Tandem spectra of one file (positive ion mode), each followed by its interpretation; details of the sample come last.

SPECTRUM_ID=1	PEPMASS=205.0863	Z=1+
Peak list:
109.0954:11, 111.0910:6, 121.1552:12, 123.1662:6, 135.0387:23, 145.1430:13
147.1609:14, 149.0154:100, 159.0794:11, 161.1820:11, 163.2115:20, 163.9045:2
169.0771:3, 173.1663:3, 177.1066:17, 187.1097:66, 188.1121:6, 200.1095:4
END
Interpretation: Best ion formula, uncertain: C12H13O3+. This scan alone may not settle the call. Some main peaks are unassigned, so the spectrum may be mixed. Retention 7.1 min.

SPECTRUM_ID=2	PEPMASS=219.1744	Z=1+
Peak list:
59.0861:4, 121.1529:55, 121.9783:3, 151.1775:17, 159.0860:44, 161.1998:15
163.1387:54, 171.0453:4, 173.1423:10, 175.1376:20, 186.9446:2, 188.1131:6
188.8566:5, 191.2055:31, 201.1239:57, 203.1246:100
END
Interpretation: Best ion formula, uncertain: C15H23O+. This scan alone may not settle the call. Some main peaks are unassigned, so the spectrum may be mixed. Retention 8.2 min.

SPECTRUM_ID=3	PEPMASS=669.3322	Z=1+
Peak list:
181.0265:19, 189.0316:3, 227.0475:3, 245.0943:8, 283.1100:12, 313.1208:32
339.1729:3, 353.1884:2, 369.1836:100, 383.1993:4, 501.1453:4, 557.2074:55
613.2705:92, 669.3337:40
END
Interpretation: Losses from the precursor: C4H8 to 613.2705. Formula candidates: C41H46N2NaO5+, score 0.14. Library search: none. Retention 8.7 min.

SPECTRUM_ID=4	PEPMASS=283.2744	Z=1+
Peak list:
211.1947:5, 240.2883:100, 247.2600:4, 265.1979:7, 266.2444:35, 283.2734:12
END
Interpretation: Best ion formula, uncertain: C17H35N2O+. This scan alone may not settle the call. Some main peaks are unassigned, so the spectrum may be mixed. Retention 9.7 min.

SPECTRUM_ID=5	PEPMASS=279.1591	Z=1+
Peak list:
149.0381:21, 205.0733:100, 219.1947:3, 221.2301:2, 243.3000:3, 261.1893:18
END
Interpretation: Best ion formula, uncertain: C16H23O4+. Some main peaks are unassigned, so the spectrum may be mixed. Retention 5.4 min.

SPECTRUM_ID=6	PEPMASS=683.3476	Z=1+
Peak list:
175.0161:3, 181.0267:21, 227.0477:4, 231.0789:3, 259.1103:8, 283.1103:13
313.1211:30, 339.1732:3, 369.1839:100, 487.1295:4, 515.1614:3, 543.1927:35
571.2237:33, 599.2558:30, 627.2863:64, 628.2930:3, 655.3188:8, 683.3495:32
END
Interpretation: Best ion formula, uncertain: C35H57O9P2+. Another ion of the same compound would help confirm this. Confidence 0.73. Retention 8.5 min.
Fragment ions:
181.0267 C5H10O5P+
259.1103 C12H20O4P+
283.1103 C14H20O4P+
313.1211 C15H22O5P+
369.1839 C19H30O5P+
487.1295 C21H29O9P2+
543.1927 C25H37O9P2+
571.2237 C27H41O9P2+
599.2558 C29H45O9P2+ loss of C6H12
627.2863 C31H49O9P2+ loss of C4H8
655.3188 C33H53O9P2+ loss of C2H4
683.3495 C35H57O9P2+ (precursor)

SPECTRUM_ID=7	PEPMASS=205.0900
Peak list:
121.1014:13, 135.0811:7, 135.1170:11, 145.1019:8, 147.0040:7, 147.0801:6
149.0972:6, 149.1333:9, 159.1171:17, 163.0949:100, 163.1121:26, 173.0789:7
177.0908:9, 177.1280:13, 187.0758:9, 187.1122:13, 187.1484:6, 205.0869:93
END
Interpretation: No confident formula. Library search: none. Retention 8.4 min.

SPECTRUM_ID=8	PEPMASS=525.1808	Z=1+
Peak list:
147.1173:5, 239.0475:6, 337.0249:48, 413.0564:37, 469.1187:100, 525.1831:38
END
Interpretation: Best ion formula, uncertain: C25H35O8P2+. Confidence 0.67. Retention 5.2 min.
Fragment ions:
147.1173 C11H15+
239.0475 C11H12O4P+
337.0249 C11H15O8P2+
413.0564 C17H19O8P2+
469.1187 C21H27O8P2+ loss of C4H8
525.1831 C25H35O8P2+ (precursor)
Chance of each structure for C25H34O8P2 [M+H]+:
CC(C)(C)c1ccc(OP2(=O)OCC3(COP(=O)(Oc4ccccc4)OC3)CO2)c(C(C)(C)C)c1 (in silico): 0.13
something else: 0.87

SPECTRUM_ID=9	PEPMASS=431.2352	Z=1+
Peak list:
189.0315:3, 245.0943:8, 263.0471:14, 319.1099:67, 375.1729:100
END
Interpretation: Losses from the precursor: C4H8 to 375.1729. Formula candidates: C25H36O4P+, score 0.41. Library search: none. Retention 5.3 min.

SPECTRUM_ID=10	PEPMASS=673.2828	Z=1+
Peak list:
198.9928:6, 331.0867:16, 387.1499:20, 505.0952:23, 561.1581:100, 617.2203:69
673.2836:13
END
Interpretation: Losses from the precursor: C4H8 to 617.2203. Formula candidates: C33H46NaO13+, score 0.24. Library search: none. Retention 6.3 min.

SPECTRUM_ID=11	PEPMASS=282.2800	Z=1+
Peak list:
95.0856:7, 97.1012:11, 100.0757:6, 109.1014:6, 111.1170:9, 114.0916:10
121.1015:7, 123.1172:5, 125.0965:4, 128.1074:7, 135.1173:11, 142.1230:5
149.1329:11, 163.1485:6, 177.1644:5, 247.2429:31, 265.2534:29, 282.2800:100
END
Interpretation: Tentatively the lipid FA 18:1 amide (C18H35NO, [M+H]+). Confidence 0.53. Retention 9.8 min.
Fragment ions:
95.0856 C7H11+
97.1012 C7H13+
100.0757 C5H10NO+
109.1014 C8H13+
111.1170 C8H15+
114.0916 C6H12NO+
121.1015 C9H13+
123.1172 C9H15+
125.0965 C8H13O+
128.1074 C7H14NO+
135.1173 C10H15+
142.1230 C8H16NO+
149.1329 C11H17+
247.2429 C18H31+ loss of H2O + NH3
265.2534 C18H33O+ loss of NH3
282.2800 C18H36NO+ (precursor)

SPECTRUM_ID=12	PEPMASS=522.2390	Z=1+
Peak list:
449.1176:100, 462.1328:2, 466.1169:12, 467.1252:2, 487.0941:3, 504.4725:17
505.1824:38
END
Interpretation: Best ion formula, uncertain: C32H32N3O4+. This scan alone may not settle the call. Some main peaks are unassigned, so the spectrum may be mixed. Retention 5.0 min.

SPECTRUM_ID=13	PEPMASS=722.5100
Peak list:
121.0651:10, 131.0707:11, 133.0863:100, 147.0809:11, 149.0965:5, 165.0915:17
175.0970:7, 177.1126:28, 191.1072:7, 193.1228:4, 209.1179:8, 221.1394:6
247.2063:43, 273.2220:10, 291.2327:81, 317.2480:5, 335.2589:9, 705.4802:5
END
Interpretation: [M+NH4]+ of C37H68O12; a weak lead is CCCCCCCCCc1ccc(OCCOCCOCCOCCOCCOCCOCCOCCOCCOCCOCCO)cc1 or something close to it. Confidence 0.53. Retention 6.3 min.
Fragment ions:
121.0651 C8H9O+
131.0707 C6H11O3+
133.0863 C6H13O3+
147.0809 C10H11O+
149.0965 C10H13O+
165.0915 C10H13O2+
175.0970 C8H15O4+
177.1126 C8H17O4+
191.1072 C12H15O2+
193.1228 C12H17O2+
209.1179 C12H17O3+
221.1394 C10H21O5+
247.2063 C17H27O+
273.2220 C19H29O+
291.2327 C19H31O2+
317.2480 C21H33O2+
335.2589 C21H35O3+
705.4802 C37H69O12+ loss of NH3
Chance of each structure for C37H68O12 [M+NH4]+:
CCCCCCCCCc1ccc(OCCOCCOCCOCCOCCOCCOCCOCCOCCOCCOCCO)cc1: 0.39
CCCCCCC(C)(C)c1ccc(OCCOCCOCCOCCOCCOCCOCCOCCOCCOCCOCCO)cc1: 0.05
CCC(C)CCC(CC)c1ccc(OCCOCCOCCOCCOCCOCCOCCOCCOCCOCCOCCO)cc1: 0.05
CCCCCC(C)(CC)c1ccc(OCCOCCOCCOCCOCCOCCOCCOCCOCCOCCOCCO)cc1: 0.04
something else: 0.47

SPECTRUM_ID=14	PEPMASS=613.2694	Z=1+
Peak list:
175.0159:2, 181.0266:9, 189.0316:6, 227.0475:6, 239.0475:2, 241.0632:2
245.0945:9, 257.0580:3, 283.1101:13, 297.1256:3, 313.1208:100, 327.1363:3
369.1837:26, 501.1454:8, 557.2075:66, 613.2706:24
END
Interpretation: Losses from the precursor: C4H8 to 557.2075. Formula candidates: C30H47O9P2+, score 0.29. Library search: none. Retention 8.7 min.

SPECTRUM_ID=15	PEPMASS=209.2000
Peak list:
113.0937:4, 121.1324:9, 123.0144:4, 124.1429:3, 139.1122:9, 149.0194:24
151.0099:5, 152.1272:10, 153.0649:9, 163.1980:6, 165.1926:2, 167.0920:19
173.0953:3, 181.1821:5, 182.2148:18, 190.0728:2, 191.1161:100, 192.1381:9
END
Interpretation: No confident formula. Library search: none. Retention 6.6 min.

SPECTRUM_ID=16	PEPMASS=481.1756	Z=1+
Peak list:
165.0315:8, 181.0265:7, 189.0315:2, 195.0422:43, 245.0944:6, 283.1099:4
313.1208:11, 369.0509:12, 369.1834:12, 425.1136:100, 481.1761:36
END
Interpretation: Losses from the precursor: C4H8 to 425.1136. Formula candidates: C20H35O9P2+, score 0.48; C25H31NaO6P+, score 0.16. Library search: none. Retention 5.1 min.

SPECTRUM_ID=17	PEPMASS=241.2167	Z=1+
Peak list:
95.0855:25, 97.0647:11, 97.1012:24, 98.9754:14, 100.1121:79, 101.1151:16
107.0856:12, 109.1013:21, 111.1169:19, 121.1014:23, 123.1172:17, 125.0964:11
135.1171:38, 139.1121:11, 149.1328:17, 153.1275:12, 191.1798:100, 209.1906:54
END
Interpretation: Ion C15H29O2+, likely [M+H]+ of C15H28O2; structure open. Class: Fatty Acyls. Confidence 0.95. Retention 6.8 min.
Fragment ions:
95.0855 C7H11+
97.0647 C6H9O+
97.1012 C7H13+
107.0856 C8H11+
109.1013 C8H13+
111.1169 C8H15+
121.1014 C9H13+
123.1172 C9H15+
125.0964 C8H13O+
139.1121 C9H15O+
153.1275 C10H17O+ loss of C5H12O
191.1798 C14H23+ loss of CH6O2
209.1906 C14H25O+ loss of CH4O

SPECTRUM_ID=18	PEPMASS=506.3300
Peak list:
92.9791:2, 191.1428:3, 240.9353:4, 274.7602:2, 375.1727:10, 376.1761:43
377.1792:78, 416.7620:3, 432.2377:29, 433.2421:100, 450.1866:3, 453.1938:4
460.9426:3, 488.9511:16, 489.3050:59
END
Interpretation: Best ion formula, uncertain: C29H47NO4P+. The selected precursor is its M+2 isotope peak. Retention 5.6 min.

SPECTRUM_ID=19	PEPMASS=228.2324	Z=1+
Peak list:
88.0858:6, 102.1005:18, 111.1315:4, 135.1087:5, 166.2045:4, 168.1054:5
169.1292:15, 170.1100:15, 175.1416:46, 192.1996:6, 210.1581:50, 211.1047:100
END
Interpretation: Best ion formula, uncertain: C14H30NO+. This scan alone may not settle the call. Retention 9.6 min.

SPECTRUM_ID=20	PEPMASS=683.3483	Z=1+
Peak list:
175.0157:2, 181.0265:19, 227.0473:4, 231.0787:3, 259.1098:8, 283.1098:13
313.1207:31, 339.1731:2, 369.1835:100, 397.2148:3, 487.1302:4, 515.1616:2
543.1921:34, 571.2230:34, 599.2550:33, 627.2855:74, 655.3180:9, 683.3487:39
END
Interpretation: Best ion formula, uncertain: C35H57O9P2+. Another ion of the same compound would help confirm this. Confidence 0.65. Retention 9.3 min.
Fragment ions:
181.0265 C5H10O5P+
227.0473 C10H12O4P+
259.1098 C12H20O4P+
283.1098 C14H20O4P+
313.1207 C15H22O5P+
369.1835 C19H30O5P+
543.1921 C25H37O9P2+
571.2230 C27H41O9P2+
599.2550 C29H45O9P2+ loss of C6H12
627.2855 C31H49O9P2+ loss of C4H8
655.3180 C33H53O9P2+ loss of C2H4
683.3487 C35H57O9P2+ (precursor)

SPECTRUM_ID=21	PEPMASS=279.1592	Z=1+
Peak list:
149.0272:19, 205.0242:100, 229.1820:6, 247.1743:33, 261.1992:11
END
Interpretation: The ion is C16H23O4+. This scan alone may not settle the call. Some main peaks are unassigned, so the spectrum may be mixed. Retention 6.8 min.

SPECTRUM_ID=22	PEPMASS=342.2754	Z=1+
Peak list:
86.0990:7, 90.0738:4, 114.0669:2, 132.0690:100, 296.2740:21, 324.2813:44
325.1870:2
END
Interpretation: Ion C18H36N3O3+, likely [M+H]+ of C18H35N3O3; structure open. This scan alone may not settle the call. Confidence 0.92. Retention 6.1 min.
Fragment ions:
132.0690 C8H8N2+•
Chance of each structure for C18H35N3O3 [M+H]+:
2-[methyl-(N-tetradecanoylcarbamimidoyl)amino]acetic acid, CCCCCCCCCCCCCC(=O)N=C(N)N(C)CC(=O)O: 0.20
something else: 0.80

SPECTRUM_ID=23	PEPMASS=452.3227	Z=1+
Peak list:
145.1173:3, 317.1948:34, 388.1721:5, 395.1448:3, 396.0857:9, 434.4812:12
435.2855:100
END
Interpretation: The ion is C22H46NO8+. This scan alone may not settle the call. Retention 4.9 min.

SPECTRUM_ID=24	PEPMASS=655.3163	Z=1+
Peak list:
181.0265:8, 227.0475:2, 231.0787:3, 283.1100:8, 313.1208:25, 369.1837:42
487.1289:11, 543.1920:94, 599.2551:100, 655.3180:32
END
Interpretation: Losses from the precursor: C4H8 to 599.2551. Formula candidates: C40H44N2NaO5+, score 0.27. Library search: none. Retention 6.1 min.

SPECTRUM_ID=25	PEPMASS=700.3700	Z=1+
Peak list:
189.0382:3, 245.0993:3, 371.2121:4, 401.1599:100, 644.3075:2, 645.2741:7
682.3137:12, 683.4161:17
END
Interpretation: Best ion formula, uncertain: C39H50N5O7+. This scan alone may not settle the call. Confidence 0.79. Retention 8.5 min.
Fragment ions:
401.1599 C22H25O7+

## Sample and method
Organism: Homo sapiens
Mass spectrometer: LTQ Velos ETD
Sample: method: LC-MS/MS lipidomics, positive mode; clinical group: reference population, no known metabolic disease; material: cerebrospinal fluid
Project: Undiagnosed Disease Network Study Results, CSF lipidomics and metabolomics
